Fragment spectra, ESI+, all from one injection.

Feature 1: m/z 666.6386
+++ 30-100%: 311.292 [C20H39O2+] | ++ 10-30%: 312.296 226.947 158.961 666.648 | + 0-10%: 313.298 135.001 311.206 264.260 270.977 282.287
Interpretation: [M]+ of C42H84NO4; a weak lead is dimethylbis[2-(octadecanoyloxy)ethyl]azanium, CCCCCCCCCCCCCCCCCC(=O)OCC[N+](C)(C)CCOC(=O)CCCCCCCCCCCCCCCCC or something close to it. (p = 0.52). It comes off at 10.9 min.
Chance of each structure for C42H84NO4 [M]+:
  dimethylbis[2-(octadecanoyloxy)ethyl]azanium, CCCCCCCCCCCCCCCCCC(=O)OCC[N+](C)(C)CCOC(=O)CCCCCCCCCCCCCCCCC: 52%
  not listed: 48%

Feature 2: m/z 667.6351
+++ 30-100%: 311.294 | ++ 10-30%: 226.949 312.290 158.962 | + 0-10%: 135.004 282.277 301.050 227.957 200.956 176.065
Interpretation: Ranked ion formulas (unconfirmed): C41H83N2O4+ 0.18. It comes off at 11.0 min.

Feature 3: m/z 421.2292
+++ 30-100%: 421.229 [C18H39NaO7P+ (precursor)] 321.141 221.055 [C6H15NaO5P+] 146.981 [C2H5NaO4P+] | ++ 10-30%: 203.044 [C6H13NaO4P+] 322.146 | + 0-10%: 222.057 141.089 [C8H13O2+] 158.962
Interpretation: Ion C18H39NaO7P+, likely [M+Na]+ of C18H39O7P; structure open. Likely class: Organic phosphoric acids and derivatives. (p = 0.98). It comes off at 11.3 min.
Chance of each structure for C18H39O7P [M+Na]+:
  Tri(butoxyethyl)phosphate, CCCCOCCOP(=O)(OCCOCCCC)OCCOCCCC: 17%
  not listed: 83%

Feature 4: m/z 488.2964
+++ 30-100%: 488.295 [C26H43NNaO6+ (precursor)] 421.234 | ++ 10-30%: 321.141 413.271 158.963 146.980 [C3HNO6+•] 216.919 470.294 | + 0-10%: 221.053 321.041 422.252 141.091 [C8H13O2+] 470.230 422.197 216.970 146.937 218.925 323.156
Interpretation: Ion formula probably C26H43NNaO6+. Likely class: Steroids and steroid derivatives. A better scan would help confirm this. (p = 0.69). It comes off at 11.4 min.

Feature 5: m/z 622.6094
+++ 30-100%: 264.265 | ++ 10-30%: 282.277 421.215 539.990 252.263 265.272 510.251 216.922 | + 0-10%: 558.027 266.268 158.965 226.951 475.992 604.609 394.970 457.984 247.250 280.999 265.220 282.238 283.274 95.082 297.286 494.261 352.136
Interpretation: Composition C40H80NO3+; not identified further. Much of the strong signal is not assigned to this ion. It comes off at 11.7 min.

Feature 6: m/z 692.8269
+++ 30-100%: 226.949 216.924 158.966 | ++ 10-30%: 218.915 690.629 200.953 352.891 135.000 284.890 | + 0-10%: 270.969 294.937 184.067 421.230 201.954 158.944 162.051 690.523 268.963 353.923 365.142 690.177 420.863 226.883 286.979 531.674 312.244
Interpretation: Likely inorganic or metal-containing ion. (p = 0.80). It comes off at 12.1 min.

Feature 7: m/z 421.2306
+++ 30-100%: 321.142 [C12H27NaO6P+ (loss of C6H12O)] 421.231 [C18H39NaO7P+ (precursor)] 146.983 [C4H4O4P+] 221.057 | ++ 10-30%: 322.147 203.034 222.060 | + 0-10%: 335.163 375.198 357.219 375.241 321.093 356.193 204.045 297.057 293.924 321.824 322.084 200.966 358.201 240.905 353.158 175.989 370.938 312.761 344.801 222.898 324.960
Interpretation: [M+Na]+ of C18H39O7P; best candidate, uncertain: Tri(butoxyethyl)phosphate, CCCCOCCOP(=O)(OCCOCCCC)OCCOCCCC. (p = 0.58). It comes off at 12.6 min.
Chance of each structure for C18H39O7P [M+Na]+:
  Tri(butoxyethyl)phosphate, CCCCOCCOP(=O)(OCCOCCCC)OCCOCCCC: 63%
  not listed: 37%

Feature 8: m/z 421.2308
+++ 30-100%: 321.138 421.232 [C18H39NaO7P+ (precursor)] 146.983 [C4H4O4P+] 221.053 [C6H15NaO5P+] | ++ 10-30%: 203.044 [C6H13NaO4P+] | + 0-10%: 175.001 108.051 131.002 323.139 204.056 319.097 322.155 355.200 337.102 355.106 399.032
Interpretation: Ion C18H39NaO7P+, likely [M+Na]+ of C18H39O7P; structure open. Likely class: Organic phosphoric acids and derivatives. (p = 0.97). It comes off at 13.2 min.
Chance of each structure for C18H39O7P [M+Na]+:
  Tri(butoxyethyl)phosphate, CCCCOCCOP(=O)(OCCOCCCC)OCCOCCCC: 17%
  not listed: 83%

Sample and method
Source given for the study: animalia
Mass spectrometer: maXis
Preparation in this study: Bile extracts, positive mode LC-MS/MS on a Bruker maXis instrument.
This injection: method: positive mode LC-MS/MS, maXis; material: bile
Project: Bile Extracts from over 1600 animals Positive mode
